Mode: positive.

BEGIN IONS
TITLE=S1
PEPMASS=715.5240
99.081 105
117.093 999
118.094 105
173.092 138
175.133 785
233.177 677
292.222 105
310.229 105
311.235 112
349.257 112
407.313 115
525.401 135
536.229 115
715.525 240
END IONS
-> Ion formula probably C36H75O13+. Some main peaks are unassigned, so the spectrum may be mixed. Eluted at 327 s.

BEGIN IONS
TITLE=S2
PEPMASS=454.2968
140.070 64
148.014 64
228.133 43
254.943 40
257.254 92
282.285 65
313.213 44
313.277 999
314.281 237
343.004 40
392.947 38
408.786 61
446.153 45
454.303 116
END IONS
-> Ion formula C21H45NO7P+; adduct and structure open. A better scan would help confirm this. Eluted at 348 s.

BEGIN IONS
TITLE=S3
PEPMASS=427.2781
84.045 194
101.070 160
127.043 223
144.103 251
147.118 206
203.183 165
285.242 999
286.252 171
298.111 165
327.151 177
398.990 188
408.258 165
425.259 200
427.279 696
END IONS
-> Small ions: 144.103 C7H14NO2+, 84.045 C4H6NO+. Often a marker: 84.045 (glutamate or glutamine fragment); isomers are possible. No confident formula. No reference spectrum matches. Eluted at 324 s.

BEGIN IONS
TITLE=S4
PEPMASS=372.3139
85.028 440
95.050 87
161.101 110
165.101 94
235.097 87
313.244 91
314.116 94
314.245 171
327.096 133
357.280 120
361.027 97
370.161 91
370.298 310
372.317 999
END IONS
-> Small ions: 95.050 C6H7O+, 85.028 C4H5O2+. Formula candidates: C21H42NO4+ (37% of fragment height). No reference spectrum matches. Eluted at 338 s.

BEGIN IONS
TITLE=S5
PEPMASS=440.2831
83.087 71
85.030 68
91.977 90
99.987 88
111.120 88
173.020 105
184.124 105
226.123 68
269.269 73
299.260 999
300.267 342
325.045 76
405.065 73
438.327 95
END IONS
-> Small ions: 85.030 C4H5O2+, 83.087 C6H11+. No confident formula. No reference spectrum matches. Eluted at 329 s.

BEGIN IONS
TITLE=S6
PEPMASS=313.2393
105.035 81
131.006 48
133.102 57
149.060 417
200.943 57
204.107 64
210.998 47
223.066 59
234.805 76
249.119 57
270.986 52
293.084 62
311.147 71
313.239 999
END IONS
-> Ion formula probably C18H33O4+. A better scan would help confirm this. Eluted at 332 s.

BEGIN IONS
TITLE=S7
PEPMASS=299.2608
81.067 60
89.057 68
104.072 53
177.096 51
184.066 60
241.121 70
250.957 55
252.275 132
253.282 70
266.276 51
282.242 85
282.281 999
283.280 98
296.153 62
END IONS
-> Ion formula probably C18H35O3+. A better scan would help confirm this. Some main peaks are unassigned, so the spectrum may be mixed. Eluted at 339 s.

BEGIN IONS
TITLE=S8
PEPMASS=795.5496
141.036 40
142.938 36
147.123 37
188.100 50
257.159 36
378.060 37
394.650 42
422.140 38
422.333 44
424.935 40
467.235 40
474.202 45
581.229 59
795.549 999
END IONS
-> Ion formula probably C39H80NaO14+. Another ion of the same compound would help confirm this. Eluted at 340 s.

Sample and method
Species: Homo sapiens
Mass spectrometer: impact
Study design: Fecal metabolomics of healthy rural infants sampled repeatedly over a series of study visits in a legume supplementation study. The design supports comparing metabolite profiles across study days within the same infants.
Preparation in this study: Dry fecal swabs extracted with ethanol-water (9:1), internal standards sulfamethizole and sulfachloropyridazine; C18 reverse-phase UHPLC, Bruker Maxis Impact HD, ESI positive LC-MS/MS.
Clinical group: healthy
Time: day 0
Extract: ethanol-water (9:1)
Method: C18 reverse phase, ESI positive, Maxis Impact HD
Material: feces
Title: Malawi Legume Study
